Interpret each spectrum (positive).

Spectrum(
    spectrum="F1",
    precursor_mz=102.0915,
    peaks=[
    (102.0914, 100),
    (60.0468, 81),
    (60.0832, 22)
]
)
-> Tentative composition C5H12NO+. It comes off at 369 s.

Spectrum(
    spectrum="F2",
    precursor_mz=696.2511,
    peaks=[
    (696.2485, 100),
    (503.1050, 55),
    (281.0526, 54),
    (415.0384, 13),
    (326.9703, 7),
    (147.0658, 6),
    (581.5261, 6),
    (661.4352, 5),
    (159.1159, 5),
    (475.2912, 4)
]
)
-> Reads as siloxane background ion. Estimated probability 0.95. It comes off at 372 s.

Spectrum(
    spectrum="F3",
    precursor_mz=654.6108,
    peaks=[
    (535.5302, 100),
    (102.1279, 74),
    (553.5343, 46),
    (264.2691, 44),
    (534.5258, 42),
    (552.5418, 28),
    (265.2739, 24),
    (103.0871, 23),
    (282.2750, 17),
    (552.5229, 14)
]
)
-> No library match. No confident formula. Fragments with one fitting formula: 103.0871 C4H11N2O+, 102.1279 C6H16N+. It comes off at 431 s.

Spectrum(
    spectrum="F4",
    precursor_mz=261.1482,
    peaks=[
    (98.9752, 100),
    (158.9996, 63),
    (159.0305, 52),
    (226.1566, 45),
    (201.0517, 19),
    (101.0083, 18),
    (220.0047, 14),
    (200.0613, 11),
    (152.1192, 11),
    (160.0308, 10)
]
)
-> Tentative composition C16H21O3+. Possibly formed in the source. It comes off at 448 s.

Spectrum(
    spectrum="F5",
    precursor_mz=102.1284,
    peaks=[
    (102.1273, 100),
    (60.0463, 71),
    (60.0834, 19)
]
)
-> Tentative composition C6H16N+. It comes off at 450 s.

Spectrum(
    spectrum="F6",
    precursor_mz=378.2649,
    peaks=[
    (378.2654, 100, "C22H36NO4+ (precursor)"),
    (100.1122, 77, "C6H14N+"),
    (343.2154, 14),
    (83.0874, 11),
    (297.0071, 4)
]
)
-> Ion C22H36NO4+, likely [M+H]+ of C22H35NO4; structure open. Estimated probability 0.83. It comes off at 450 s.

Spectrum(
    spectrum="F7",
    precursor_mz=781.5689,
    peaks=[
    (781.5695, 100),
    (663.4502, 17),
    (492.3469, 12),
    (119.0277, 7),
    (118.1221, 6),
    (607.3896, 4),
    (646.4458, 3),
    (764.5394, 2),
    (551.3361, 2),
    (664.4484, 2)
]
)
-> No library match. No confident formula. Losses from the precursor: NH3 to 764.5394. Fragments with one fitting formula: 118.1221 C6H16NO+. It comes off at 454 s.

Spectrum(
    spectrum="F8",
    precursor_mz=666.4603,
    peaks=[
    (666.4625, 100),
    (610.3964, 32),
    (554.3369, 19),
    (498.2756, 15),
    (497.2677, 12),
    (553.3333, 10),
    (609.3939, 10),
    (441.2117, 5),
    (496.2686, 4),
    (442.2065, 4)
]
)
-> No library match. Candidate ion formulas, none certain: C34H70NO7P2+ (score 0.26, explains 68%). Losses from the precursor: C4H8 to 610.3964. It comes off at 458 s.

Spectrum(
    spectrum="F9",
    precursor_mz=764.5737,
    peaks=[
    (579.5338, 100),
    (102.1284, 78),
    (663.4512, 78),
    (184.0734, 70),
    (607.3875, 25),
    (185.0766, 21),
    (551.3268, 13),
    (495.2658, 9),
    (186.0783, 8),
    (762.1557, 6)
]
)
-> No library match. No confident formula. Fragments with one fitting formula: 102.1284 C6H16N+. It comes off at 459 s.

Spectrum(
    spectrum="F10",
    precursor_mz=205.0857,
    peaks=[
    (149.0234, 100, "C8H5O3+ (C4H8 lost)"),
    (121.0304, 11),
    (163.9678, 7),
    (93.0371, 7),
    (162.1308, 5),
    (65.0410, 4)
]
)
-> [M+H-H2O]+ of C12H14O4; probably Monobutyl phthalate, CCCCOC(=O)c1ccccc1C(=O)O or a near isomer. Class: Benzene and substituted derivatives. Estimated probability 0.82. It comes off at 537 s.
Ranked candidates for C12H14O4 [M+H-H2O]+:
39% Monobutyl phthalate, CCCCOC(=O)c1ccccc1C(=O)O
61% something else

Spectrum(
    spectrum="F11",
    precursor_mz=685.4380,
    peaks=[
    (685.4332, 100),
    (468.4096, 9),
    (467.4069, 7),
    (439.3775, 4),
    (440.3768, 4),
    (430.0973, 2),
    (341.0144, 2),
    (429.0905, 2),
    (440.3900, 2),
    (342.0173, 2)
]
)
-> Tentative composition C42H63NaO4P+. This ion alone may not settle the call. It comes off at 543 s.

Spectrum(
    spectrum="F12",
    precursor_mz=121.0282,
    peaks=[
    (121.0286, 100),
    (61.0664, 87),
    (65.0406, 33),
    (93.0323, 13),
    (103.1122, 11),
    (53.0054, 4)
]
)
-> Ion formula C7H5O2+; adduct and structure open. It comes off at 553 s.

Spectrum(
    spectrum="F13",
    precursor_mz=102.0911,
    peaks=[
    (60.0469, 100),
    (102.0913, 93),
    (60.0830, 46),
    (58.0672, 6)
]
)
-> Tentative composition C5H12NO+. It comes off at 599 s.

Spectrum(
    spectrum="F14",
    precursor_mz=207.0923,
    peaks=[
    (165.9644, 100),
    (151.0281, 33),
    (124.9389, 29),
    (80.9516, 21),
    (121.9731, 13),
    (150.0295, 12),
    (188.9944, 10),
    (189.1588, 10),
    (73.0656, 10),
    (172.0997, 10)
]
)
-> Likely calcium adduct ion: CaC8H18NONa+. Estimated probability 0.67. It comes off at 665 s.

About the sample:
Method: QTOF positive mode
Material: lipid standards
Run type: standard
Study: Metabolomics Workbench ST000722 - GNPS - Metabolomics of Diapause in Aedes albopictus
Tags: Metabolomics Workbench, ST000722, MS analysis
